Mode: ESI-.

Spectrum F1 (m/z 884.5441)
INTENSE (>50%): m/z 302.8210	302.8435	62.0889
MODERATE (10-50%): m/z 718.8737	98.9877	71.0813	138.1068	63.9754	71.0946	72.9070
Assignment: Best ion formula, uncertain: C50H79NO10P-. Much of the strong signal is not assigned to this ion. Elutes at 10.8 min. CE 30.

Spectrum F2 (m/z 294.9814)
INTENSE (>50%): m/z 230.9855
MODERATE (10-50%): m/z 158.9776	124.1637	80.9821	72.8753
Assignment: Reads as inorganic or metal-containing ion. (p = 0.65). Elutes at 10.8 min. CE 30.

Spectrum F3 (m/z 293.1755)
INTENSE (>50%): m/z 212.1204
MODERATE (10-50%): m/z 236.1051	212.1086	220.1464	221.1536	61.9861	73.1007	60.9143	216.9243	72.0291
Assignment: Best ion formula, uncertain: C17H25O4-. (p = 0.79). Elutes at 10.8 min. CE 30.
Annotated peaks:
  m/z 236.1051 C13H16O4-•
  m/z 221.1536 C14H21O2- loss of C3H4O2
  m/z 220.1464 C14H20O2-•
  m/z 212.1204 C15H16O-•

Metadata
Mass spectrometer: Thermo Q Exactive HF-X Orbitrap
Preparation in this study: Cells treated 24 h, MTBE/methanol lipid extraction with SPLASH LIPIDOMIX internal standard; reversed phase C30 LC, Q Exactive HF-X, polarity switching, MS 200-1400 m/z.
Sample: run type: pooled QC; method: data-dependent MS2, negative mode; material: Hep3B Cells; chromatography: Reversed phase; Thermo Accucore C30 (150 x 2.1mm,2.6um)
Study: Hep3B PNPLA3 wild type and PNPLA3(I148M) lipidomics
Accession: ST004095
